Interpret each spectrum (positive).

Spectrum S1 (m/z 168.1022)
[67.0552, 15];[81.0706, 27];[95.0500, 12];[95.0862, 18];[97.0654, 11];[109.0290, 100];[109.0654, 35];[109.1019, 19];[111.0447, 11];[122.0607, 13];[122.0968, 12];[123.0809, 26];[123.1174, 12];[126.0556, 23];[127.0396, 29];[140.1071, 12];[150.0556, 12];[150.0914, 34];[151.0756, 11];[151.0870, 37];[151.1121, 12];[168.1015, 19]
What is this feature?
Tentative composition C9H14NO2+. It comes off at 501 s.
Fragment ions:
  67.0552: C5H7+
  81.0706: C6H9+
  95.0500: C6H7O+
  95.0862: C7H11+
  97.0654: C6H9O+
  109.0290: C6H5O2+
  109.0654: C7H9O+
  109.1019: C8H13+
  111.0447: C6H7O2+
  122.0607: C7H8NO+
  122.0968: C8H12N+
  123.0809: C8H11O+
  126.0556: C6H8NO2+
  140.1071: C8H14NO+
  150.0914: C9H12NO+
  151.0756: C9H11O2+
  168.1015: precursor

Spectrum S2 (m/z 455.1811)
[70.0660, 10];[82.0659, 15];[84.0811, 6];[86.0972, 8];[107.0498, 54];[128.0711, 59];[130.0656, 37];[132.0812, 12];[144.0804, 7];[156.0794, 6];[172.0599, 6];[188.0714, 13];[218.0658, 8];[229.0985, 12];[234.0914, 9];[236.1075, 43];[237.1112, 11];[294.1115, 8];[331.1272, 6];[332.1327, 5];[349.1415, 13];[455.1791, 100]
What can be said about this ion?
Fragments with one fitting formula: 132.0812 C9H10N+, 130.0656 C9H8N+, 128.0711 C6H10NO2+, 107.0498 C7H7O+, 86.0972 C5H12N+, 84.0811 C5H10N+, 82.0659 C5H8N+, 70.0660 C4H8N+. Commonly read as 130.0656 (indole methylene), 70.0660 (proline immonium), though other structures fit. It comes off at 501 s.

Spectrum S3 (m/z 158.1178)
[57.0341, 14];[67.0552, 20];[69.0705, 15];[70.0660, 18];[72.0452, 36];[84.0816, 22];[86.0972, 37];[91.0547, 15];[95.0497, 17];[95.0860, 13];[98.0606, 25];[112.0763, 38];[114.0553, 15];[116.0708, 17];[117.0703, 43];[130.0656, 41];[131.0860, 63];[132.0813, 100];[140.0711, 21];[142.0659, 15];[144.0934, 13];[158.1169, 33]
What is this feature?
Likely formula C8H15NO2 ([M+H]+, ion C8H16NO2+). It comes off at 502 s.
Fragment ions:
  57.0341: C3H5O+
  67.0552: C5H7+
  69.0705: C5H9+
  70.0660: C4H8N+
  72.0452: C3H6NO+
  84.0816: C5H10N+
  86.0972: C5H12N+
  91.0547: C7H7+
  95.0497: C6H7O+
  95.0860: C7H11+
  98.0606: C5H8NO+
  112.0763: C6H10NO+
  114.0553: C5H8NO2+
  116.0708: C5H10NO2+
  158.1169: precursor

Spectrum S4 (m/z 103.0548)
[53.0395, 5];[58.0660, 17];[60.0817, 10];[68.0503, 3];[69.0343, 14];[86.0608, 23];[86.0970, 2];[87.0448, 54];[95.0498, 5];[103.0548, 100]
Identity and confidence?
Ion formula C8H7+; adduct and structure open. Possibly formed in the source. Some main peaks are unassigned, so the spectrum may be mixed. It comes off at 502 s.

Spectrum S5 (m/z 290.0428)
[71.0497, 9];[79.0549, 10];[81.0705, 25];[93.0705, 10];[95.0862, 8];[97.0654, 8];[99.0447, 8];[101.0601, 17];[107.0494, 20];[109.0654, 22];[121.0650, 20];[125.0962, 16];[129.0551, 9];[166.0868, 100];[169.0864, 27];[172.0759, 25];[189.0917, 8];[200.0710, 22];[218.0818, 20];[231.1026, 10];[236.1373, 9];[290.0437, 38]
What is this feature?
Tentatively n-carboxyacetyl-d-phenylalanine, O=C(O)CC(=O)NC(Cc1ccccc1)C(=O)O (C12H13NO5, [M+K]+). Likely class: Carboxylic acids and derivatives. This ion alone may not settle the call. It comes off at 503 s.
Fragment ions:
  71.0497: C4H7O+
  79.0549: C6H7+
  81.0705: C6H9+
  93.0705: C7H9+
  95.0862: C7H11+
  97.0654: C6H9O+
  99.0447: C5H7O2+
  101.0601: C5H9O2+
  107.0494: C7H7O+
  109.0654: C7H9O+
  121.0650: C8H9O+
  129.0551: C6H9O3+
  166.0868: C9H12NO2+
  169.0864: C9H13O3+
  172.0759: C11H10NO+
  200.0710: C12H10NO2+
  290.0437: precursor

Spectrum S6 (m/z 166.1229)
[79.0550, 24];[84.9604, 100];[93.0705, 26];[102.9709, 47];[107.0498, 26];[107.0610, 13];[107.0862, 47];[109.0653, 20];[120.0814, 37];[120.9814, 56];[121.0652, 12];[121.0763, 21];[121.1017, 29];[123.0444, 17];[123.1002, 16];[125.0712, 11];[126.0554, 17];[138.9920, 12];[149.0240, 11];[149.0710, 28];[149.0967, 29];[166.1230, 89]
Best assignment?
Ion formula C10H16NO+; adduct and structure open. It comes off at 504 s.

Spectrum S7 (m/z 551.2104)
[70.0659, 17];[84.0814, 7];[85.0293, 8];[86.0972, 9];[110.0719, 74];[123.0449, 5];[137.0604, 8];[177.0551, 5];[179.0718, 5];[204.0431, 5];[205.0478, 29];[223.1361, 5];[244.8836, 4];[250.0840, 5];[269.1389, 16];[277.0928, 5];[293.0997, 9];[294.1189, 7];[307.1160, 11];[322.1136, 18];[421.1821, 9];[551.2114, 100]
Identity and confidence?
Fragments with one fitting formula: 137.0604 C8H9O2+, 123.0449 C7H7O2+, 110.0719 C5H8N3+, 86.0972 C5H12N+, 85.0293 C4H5O2+, 84.0814 C5H10N+, 70.0659 C4H8N+. Commonly read as 110.0719 (histidine immonium), 70.0659 (proline immonium), though other structures fit. It comes off at 504 s.

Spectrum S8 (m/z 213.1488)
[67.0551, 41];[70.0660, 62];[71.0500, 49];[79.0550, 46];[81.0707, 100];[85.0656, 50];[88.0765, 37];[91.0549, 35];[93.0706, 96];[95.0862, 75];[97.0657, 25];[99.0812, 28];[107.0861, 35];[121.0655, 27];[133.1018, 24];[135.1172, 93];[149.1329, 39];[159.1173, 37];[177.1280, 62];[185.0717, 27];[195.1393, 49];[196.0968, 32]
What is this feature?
Losses from the precursor: H2O to 195.1393, 2 H2O to 177.1280, 3 H2O to 159.1173, CH2O2 + H2O to 149.1329. Fragments with one fitting formula: 149.1329 C11H17+, 135.1172 C10H15+, 107.0861 C8H11+, 99.0812 C6H11O+, 97.0657 C6H9O+, 95.0862 C7H11+, 93.0706 C7H9+, 85.0656 C5H9O+, 81.0707 C6H9+, 79.0550 C6H7+, 71.0500 C4H7O+. It comes off at 504 s.

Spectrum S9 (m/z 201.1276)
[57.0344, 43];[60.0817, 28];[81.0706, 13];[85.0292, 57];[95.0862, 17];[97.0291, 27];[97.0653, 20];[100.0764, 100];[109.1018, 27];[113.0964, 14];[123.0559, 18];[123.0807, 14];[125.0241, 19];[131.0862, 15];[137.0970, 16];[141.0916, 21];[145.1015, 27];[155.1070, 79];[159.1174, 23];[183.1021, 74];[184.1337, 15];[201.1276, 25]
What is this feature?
Ion formula C14H17O+; adduct and structure open. This ion alone may not settle the call. Some main peaks are unassigned, so the spectrum may be mixed. It comes off at 505 s.

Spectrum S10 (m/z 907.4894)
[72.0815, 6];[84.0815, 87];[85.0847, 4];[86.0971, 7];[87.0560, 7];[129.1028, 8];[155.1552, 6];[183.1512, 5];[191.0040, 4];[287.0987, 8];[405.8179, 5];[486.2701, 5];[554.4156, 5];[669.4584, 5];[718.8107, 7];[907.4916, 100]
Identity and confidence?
Tentative composition C41H67N10O13+. It comes off at 505 s.
Fragment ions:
  72.0815: C4H10N+
  84.0815: C5H10N+
  86.0971: C5H12N+
  87.0560: C3H7N2O+
  129.1028: C6H13N2O+
  155.1552: C9H19N2+
  191.0040: C2H7O10+
  287.0987: C9H19O10+
  486.2701: C20H36N7O7+
  907.4916: precursor

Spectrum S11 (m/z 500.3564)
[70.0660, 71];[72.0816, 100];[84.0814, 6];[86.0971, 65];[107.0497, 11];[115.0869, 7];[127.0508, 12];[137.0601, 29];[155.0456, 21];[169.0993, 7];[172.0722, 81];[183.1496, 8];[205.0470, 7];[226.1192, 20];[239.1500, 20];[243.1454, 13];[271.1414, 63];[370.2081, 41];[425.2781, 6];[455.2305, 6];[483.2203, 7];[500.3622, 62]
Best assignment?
Fragments with one fitting formula: 172.0722 C6H10N3O3+, 155.0456 C6H7N2O3+, 127.0508 C5H7N2O2+, 115.0869 C5H11N2O+, 107.0497 C7H7O+, 86.0971 C5H12N+, 84.0814 C5H10N+, 72.0816 C4H10N+. Commonly read as 86.0971 (leucine or isoleucine immonium), though other structures fit. It comes off at 505 s.

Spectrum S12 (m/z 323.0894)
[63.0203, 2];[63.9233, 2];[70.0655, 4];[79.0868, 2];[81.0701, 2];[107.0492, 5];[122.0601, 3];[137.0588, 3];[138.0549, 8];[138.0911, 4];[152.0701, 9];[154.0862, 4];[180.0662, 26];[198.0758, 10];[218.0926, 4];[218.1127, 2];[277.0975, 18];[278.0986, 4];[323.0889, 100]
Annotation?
Fragments with one fitting formula: 107.0492 C7H7O+, 81.0701 C6H9+, 70.0655 C4H8N+. Commonly read as 70.0655 (proline immonium), though other structures fit. It comes off at 506 s.

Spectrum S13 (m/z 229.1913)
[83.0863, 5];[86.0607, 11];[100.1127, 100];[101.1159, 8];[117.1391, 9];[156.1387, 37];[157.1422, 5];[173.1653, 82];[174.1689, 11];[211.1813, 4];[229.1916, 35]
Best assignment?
[M+H]+ of C12H24N2O2, probably N-[6-(propanoylamino)hexyl]propanamide, CCC(=O)NCCCCCCNC(=O)CC. Likely class: Carboxylic acids and derivatives. It comes off at 506 s.
Structure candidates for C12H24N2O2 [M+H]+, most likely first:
  N-[6-(propanoylamino)hexyl]propanamide, CCC(=O)NCCCCCCNC(=O)CC 0.72
  other 0.28
Fragment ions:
  83.0863: C6H11+
  86.0607: C4H8NO+ from *CNC(=O)CC
  100.1127: C6H14N+
  117.1391: C6H17N2+
  156.1387: C9H18NO+ from *CCCCCCNC(=O)CC
  173.1653: C9H21N2O+ from *NCCCCCCNC(=O)CC
  211.1813: C12H23N2O+
  229.1916: precursor

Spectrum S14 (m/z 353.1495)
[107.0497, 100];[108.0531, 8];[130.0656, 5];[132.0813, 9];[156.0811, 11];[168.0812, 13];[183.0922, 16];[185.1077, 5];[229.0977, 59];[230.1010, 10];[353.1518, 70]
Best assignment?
Tentative formulas, best first: C20H21N2O4+ (score 0.72, explains 85%); C12H25N4O6S+ (score 0.18, explains 85%). The first would be C20H20N2O4 as [M+H]+. Under C20H21N2O4+: main product ions: 229.0977 C13H13N2O2+, 185.1077 C12H13N2+, 183.0922 C12H11N2+, 168.0812 C12H10N+, 156.0811 C11H10N+, 132.0813 C9H10N+, 130.0656 C9H8N+, 107.0497 C7H7O+. It comes off at 506 s.

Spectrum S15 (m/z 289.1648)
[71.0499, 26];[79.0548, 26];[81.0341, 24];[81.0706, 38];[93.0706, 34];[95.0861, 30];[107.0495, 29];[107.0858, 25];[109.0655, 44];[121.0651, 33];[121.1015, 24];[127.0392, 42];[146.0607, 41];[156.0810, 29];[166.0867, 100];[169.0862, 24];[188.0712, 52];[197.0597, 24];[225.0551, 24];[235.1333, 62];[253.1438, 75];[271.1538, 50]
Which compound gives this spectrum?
Tentative composition C14H25O6+. It comes off at 507 s.
Fragment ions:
  71.0499: C4H7O+
  79.0548: C6H7+
  81.0341: C5H5O+
  81.0706: C6H9+
  93.0706: C7H9+
  95.0861: C7H11+
  107.0495: C7H7O+
  107.0858: C8H11+
  109.0655: C7H9O+
  121.0651: C8H9O+
  121.1015: C9H13+
  127.0392: C6H7O3+
  169.0862: C9H13O3+
  235.1333: C14H19O3+
  253.1438: C14H21O4+

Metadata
Species: Cyrtopodium glutiniferum
Instrument: Q Exactive Plus
Preparation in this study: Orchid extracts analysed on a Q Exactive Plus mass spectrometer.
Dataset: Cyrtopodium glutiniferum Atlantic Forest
